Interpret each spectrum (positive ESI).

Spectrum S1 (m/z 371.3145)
101.0594 400 C5H9O2+
109.1394 25
111.0439 999 C6H7O2+
116.9683 53
129.0546 982 C6H9O3+
147.0653 163 C6H11O4+
195.0359 419
199.0331 26
268.2650 64
268.9484 32
Call: Likely Di(2-ethylhexyl) adipate, CCCCC(CC)COC(=O)CCCCC(=O)OCC(CC)CCCC (C22H42O4, [M+H]+). Likely class: Fatty Acyls. (p = 0.77). Eluted at 1986 s.
Candidates for C22H42O4 [M+H]+, with the chance of each: Di(2-ethylhexyl) adipate, CCCCC(CC)COC(=O)CCCCC(=O)OCC(CC)CCCC: 0.77 | Dioctyl adipate, CCCCCCCCOC(=O)CCCCC(=O)OCCCCCCCC: 0.05 | none of these: 0.18

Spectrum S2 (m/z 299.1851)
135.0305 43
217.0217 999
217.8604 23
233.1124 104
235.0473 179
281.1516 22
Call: Best ion formula, uncertain: C16H27O5+. Some main peaks are unassigned, so the spectrum may be mixed. Eluted at 2031 s.

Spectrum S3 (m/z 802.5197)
95.0849 51 C7H11+
109.1008 83 C8H13+
179.1425 106 C12H19O+
184.0730 999 C5H15NO4P+
185.0768 96
277.2162 240 C18H29O2+
341.3056 87 C21H41O3+
495.4039 124 C30H55O5+
535.4347 161 C33H59O5+
617.5120 580 C39H69O5+
Call: Likely the lipid PS 36:3;O (C42H76NO11P, [M+H]+). (p = 0.88). Eluted at 2044 s.

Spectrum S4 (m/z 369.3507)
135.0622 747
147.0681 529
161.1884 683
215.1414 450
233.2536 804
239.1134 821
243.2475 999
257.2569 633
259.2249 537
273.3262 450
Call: Ion formula C27H45+; adduct and structure open. This scan alone may not settle the call. Some main peaks are unassigned, so the spectrum may be mixed. Eluted at 2067 s.

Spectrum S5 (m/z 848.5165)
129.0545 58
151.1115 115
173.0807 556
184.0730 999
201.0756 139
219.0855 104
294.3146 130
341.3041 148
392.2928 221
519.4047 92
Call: Small ions: 151.1115 C10H15O+, 129.0545 C6H9O3+. No confident formula. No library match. Eluted at 2075 s.

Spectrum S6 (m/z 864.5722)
95.0852 142 C7H11+
184.0732 999 C5H15NO4P+
341.3047 842 C21H41O3+
395.3159 143 C24H43O4+
435.3458 96 C27H47O4+
439.3438 312
479.3723 248 C29H51O5+
639.5011 214
681.5037 151 C36H74O9P+
732.4213 135
Call: Best ion formula, uncertain: C48H83NO10P+. (p = 0.56). Eluted at 2083 s.

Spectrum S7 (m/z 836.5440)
146.9815 57
184.0732 999 C5H15NO4P+
341.3020 43
527.9142 45
651.5432 56
653.4739 384
653.6064 93
695.4854 205
777.4537 72
793.4541 53
Call: Tentatively CCCc1oc(CCCCCCCCC(=O)OCC(COP(=O)([O-])OCC[N+](C)(C)C)OC(=O)CCCC=CCC=CCC=CCC=CCCCCCO)c(C)c1C or a related isomer (C46H78NO10P, [M+H]+). Likely class: Glycerophospholipids. (p = 0.51). Eluted at 2095 s.

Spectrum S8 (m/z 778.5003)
184.0731 999 C5H15NO4P+
230.1170 202 C14H16NO2+
298.2165 165 C20H28NO+
340.2266 679 C22H30NO2+
341.3041 434 C21H41O3+
358.2372 243 C22H32NO3+
438.2040 263 C22H33NO6P+
512.2413 390 C25H39NO8P+
698.5359 164 C43H72NO6+ (HPO3 lost)
778.4999 342 C43H73NO9P+ (precursor)
Call: Best ion formula, uncertain: C43H73NO9P+. (p = 0.74). Eluted at 2096 s.

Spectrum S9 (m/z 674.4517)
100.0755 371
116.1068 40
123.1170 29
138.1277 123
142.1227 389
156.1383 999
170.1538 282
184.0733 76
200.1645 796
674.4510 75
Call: Small ions: 170.1538 C10H20NO+, 156.1383 C9H18NO+, 142.1227 C8H16NO+, 138.1277 C9H16N+, 100.0755 C5H10NO+. Candidate ion formulas, none certain: C39H65NO6P+ (score 0.42, explains 98%). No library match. Eluted at 2122 s.

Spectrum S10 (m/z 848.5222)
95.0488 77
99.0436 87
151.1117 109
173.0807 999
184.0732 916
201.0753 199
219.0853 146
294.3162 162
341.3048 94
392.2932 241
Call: Small ions: 151.1117 C10H15O+. No confident formula. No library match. Eluted at 2137 s.

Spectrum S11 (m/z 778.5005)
184.0731 999 C5H15NO4P+
322.2156 205 C22H28NO+
340.2265 450 C22H30NO2+
341.3046 529 C21H41O3+
358.2375 282 C22H32NO3+
420.1929 206 C22H31NO5P+
438.2032 327 C22H33NO6P+
494.2281 188 C25H37NO7P+
512.2401 448 C25H39NO8P+
778.5013 446 C43H73NO9P+ (precursor)
Call: Best ion formula, uncertain: C43H73NO9P+. (p = 0.74). Eluted at 2159 s.

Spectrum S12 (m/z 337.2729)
93.0695 232 C7H9+
95.0853 999 C7H11+
97.1008 227 C7H13+
107.0854 180 C8H11+
109.1009 518 C8H13+
119.0856 203 C9H11+
121.1011 242 C9H13+
123.1168 319 C9H15+
133.1011 290 C10H13+
337.2737 461 C21H37O3+ (precursor)
Call: Tentatively the lipid MG 18:2 (C21H38O4, [M+H-H2O]+). (p = 0.70). Eluted at 2186 s.

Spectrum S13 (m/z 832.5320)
124.0756 96 C7H10NO+
184.0732 999 C5H15NO4P+
257.1896 350 C18H25O+
299.1995 101 C20H27O2+
310.3104 364 C20H40NO+
341.3048 888 C21H41O3+
395.3155 137 C24H43O4+
479.3727 110 C29H51O5+
580.2975 148 C27H49O11P+•
639.5015 117
Call: Tentatively CCCCCCCCCCCCCCCCCC(=O)OCC(COP(=O)(O)OCCN)OC(=O)CCCC=CCC1C2CC(OO2)C1C=CC(CCCCC)OO or a related isomer (C43H78NO12P, [M+H]+). (p = 0.58). Eluted at 2207 s.
Candidates for C43H78NO12P [M+H]+, with the chance of each: CCCCCCCCCCCCCCCCCC(=O)OCC(COP(=O)(O)OCCN)OC(=O)CCCC=CCC1C2CC(OO2)C1C=CC(CCCCC)OO: 0.20 | CCC=CCC(O)C=CC1OC(O)CC(O)C1CC=CCCCC(=O)OC(COC(=O)CCCCCCCCCCCCCCCCC)COP(=O)(O)OCCN: 0.06 | CCCCCCC=CCCCCCCCCCC(=O)OC(COC(=O)CCCC=CCC1C(O)CC(O)OC1C=CC(O)CCCCC)COP(=O)(O)OCCN: 0.05 | none of these: 0.69

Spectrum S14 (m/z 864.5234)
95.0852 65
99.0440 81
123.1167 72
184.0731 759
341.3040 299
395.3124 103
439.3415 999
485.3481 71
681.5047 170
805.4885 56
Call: Small ions: 123.1167 C9H15+, 99.0440 C5H7O2+, 95.0852 C7H11+. No confident formula. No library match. Eluted at 2214 s.

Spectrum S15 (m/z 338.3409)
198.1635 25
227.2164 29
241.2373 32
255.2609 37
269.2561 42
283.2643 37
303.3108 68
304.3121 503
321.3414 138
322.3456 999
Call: Best ion formula, uncertain: C22H44NO+. Eluted at 2237 s.

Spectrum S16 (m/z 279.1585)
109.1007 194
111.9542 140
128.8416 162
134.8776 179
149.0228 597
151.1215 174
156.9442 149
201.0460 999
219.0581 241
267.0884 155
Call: Likely formula C16H22O4 ([M+H]+, ion C16H23O4+). Eluted at 2284 s.

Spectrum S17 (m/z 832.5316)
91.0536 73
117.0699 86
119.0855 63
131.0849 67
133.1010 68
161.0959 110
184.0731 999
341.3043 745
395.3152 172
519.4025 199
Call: Small ions: 133.1010 C10H13+, 131.0849 C10H11+, 119.0855 C9H11+, 117.0699 C9H9+, 91.0536 C7H7+. No confident formula. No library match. Eluted at 2332 s.

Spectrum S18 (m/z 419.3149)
93.0407 33
138.1716 31
149.0232 999 C8H5O3+
155.9028 37
200.1319 35
240.2680 33
354.9732 36
360.2688 32
417.0414 35
Call: Likely formula C26H42O4 ([M+H]+, ion C26H43O4+). Likely class: Benzene and substituted derivatives. (p = 0.70). Eluted at 2350 s.
Candidates for C26H42O4 [M+H]+, with the chance of each: Diisononyl phthalate, CC(C)CCCCCCOC(=O)c1ccccc1C(=O)OCCCCCCC(C)C: 0.26 | Octyl decyl phthalate, CCCCCCCCCCOC(=O)c1ccccc1C(=O)OCCCCCCCC: 0.05 | 1-O-dodecyl 2-O-(4-methylpentyl) benzene-1,2-dicarboxylate, CCCCCCCCCCCCOC(=O)c1ccccc1C(=O)OCCCC(C)C: 0.04 | Dinonyl phthalate, CCCCCCCCCOC(=O)c1ccccc1C(=O)OCCCCCCCCC: 0.03 | none of these: 0.62

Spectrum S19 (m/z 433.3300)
98.9839 649
133.0846 52
149.0232 999 C8H5O3+
190.9391 48
381.6803 58
Call: Likely formula C27H44O4 ([M+H]+, ion C27H45O4+). Likely class: Benzene and substituted derivatives. (p = 0.81). Eluted at 2411 s.
Candidates for C27H44O4 [M+H]+, with the chance of each: 2-O-decyl 1-O-nonyl benzene-1,2-dicarboxylate, CCCCCCCCCCOC(=O)c1ccccc1C(=O)OCCCCCCCCC: 0.13 | none of these: 0.87

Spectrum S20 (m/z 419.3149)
90.0968 54
115.0311 54
149.0233 999 C8H5O3+
198.1905 54
320.6769 52
338.7339 50
342.7253 50
343.8019 51
406.0187 63
Call: Likely formula C26H42O4 ([M+H]+, ion C26H43O4+). Likely class: Benzene and substituted derivatives. (p = 0.70). Eluted at 2416 s.
Candidates for C26H42O4 [M+H]+, with the chance of each: Diisononyl phthalate, CC(C)CCCCCCOC(=O)c1ccccc1C(=O)OCCCCCCC(C)C: 0.24 | Octyl decyl phthalate, CCCCCCCCCCOC(=O)c1ccccc1C(=O)OCCCCCCCC: 0.05 | 1-O-dodecyl 2-O-(4-methylpentyl) benzene-1,2-dicarboxylate, CCCCCCCCCCCCOC(=O)c1ccccc1C(=O)OCCCC(C)C: 0.04 | Dinonyl phthalate, CCCCCCCCCOC(=O)c1ccccc1C(=O)OCCCCCCCCC: 0.04 | none of these: 0.63

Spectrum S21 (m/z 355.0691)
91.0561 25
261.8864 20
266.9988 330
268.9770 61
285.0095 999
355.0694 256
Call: Reads as siloxane background ion. (p = 0.95). Eluted at 2419 s.

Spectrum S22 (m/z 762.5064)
124.9994 25
184.0730 999 C5H15NO4P+
185.0766 162
186.0777 58
399.2516 37
404.2892 21
494.2296 49 C25H37NO7P+
621.4859 22
744.4948 28
762.5057 114 C43H73NO8P+ (precursor)
Call: Best ion formula, uncertain: C43H73NO8P+. (p = 0.58). Eluted at 2420 s.

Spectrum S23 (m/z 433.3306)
98.9839 112
149.0232 999 C8H5O3+
167.0338 28
167.0700 30
377.1890 37
Call: Best ion formula, uncertain: C27H45O4+. This ion alone may not settle the call. (p = 0.64). Eluted at 2467 s.

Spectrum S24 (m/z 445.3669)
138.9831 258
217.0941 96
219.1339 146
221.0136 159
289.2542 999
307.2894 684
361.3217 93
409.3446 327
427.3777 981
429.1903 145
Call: Best ion formula, uncertain: C29H49O3+. This scan alone may not settle the call. Some main peaks are unassigned, so the spectrum may be mixed. Eluted at 2471 s.

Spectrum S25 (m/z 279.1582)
149.0233 999 C8H5O3+
174.1114 258
222.9342 276
Call: Likely formula C16H22O4 ([M+H]+, ion C16H23O4+). Likely class: Benzene and substituted derivatives. (p = 0.77). Eluted at 2539 s.
Candidates for C16H22O4 [M+H]+, with the chance of each: Diisobutyl phthalate, CC(C)COC(=O)c1ccccc1C(=O)OCC(C)C: 0.27 | Dibutyl phthalate, CCCCOC(=O)c1ccccc1C(=O)OCCCC: 0.06 | Octyl hydrogen phthalate, CCCCCCCCOC(=O)c1ccccc1C(=O)O: 0.06 | none of these: 0.61

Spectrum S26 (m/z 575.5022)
95.0852 757 C7H11+
97.1010 259 C7H13+
109.1010 521 C8H13+
121.1012 206 C9H13+
123.1167 749 C9H15+
202.1074 466
216.1226 245
263.2363 191 C18H31O+
284.1853 197
575.5040 999 C37H67O4+ (precursor)
Call: Likely formula C37H68O5 ([M+H-H2O]+, ion C37H67O4+). (p = 0.88). Eluted at 2555 s.

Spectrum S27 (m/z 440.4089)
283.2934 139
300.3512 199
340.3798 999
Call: Ion formula C27H54NO3+; adduct and structure open. This scan alone may not settle the call. Eluted at 2567 s.

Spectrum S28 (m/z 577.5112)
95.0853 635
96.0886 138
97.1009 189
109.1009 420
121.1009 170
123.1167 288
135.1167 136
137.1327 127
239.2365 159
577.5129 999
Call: Small ions: 137.1327 C10H17+, 135.1167 C10H15+, 123.1167 C9H15+, 121.1009 C9H13+, 109.1009 C8H13+, 97.1009 C7H13+, 95.0853 C7H11+. No confident formula. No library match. Eluted at 2582 s.

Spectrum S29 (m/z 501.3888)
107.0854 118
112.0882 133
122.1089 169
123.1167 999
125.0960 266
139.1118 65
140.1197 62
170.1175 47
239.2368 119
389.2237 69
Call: Small ions: 139.1118 C9H15O+, 125.0960 C8H13O+, 123.1167 C9H15+, 107.0854 C8H11+. No confident formula. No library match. Eluted at 2628 s.

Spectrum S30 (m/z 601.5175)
95.0852 504 C7H11+
97.1011 152 C7H13+
109.1010 347 C8H13+
121.1011 253 C9H13+
123.1167 216 C9H15+
135.1168 225 C10H15+
149.1324 128 C11H17+
263.2368 135 C18H31O+
265.2524 190 C18H33O+
601.5195 999 C39H69O4+ (precursor)
Call: Likely formula C39H70O5 ([M+H-H2O]+, ion C39H69O4+). (p = 0.83). Eluted at 2639 s.

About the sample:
Source: Papio anubis
Acquired on: LTQ Orbitrap Velos (Thermo Scientific)
Material: fetal cardiac tissue
Project: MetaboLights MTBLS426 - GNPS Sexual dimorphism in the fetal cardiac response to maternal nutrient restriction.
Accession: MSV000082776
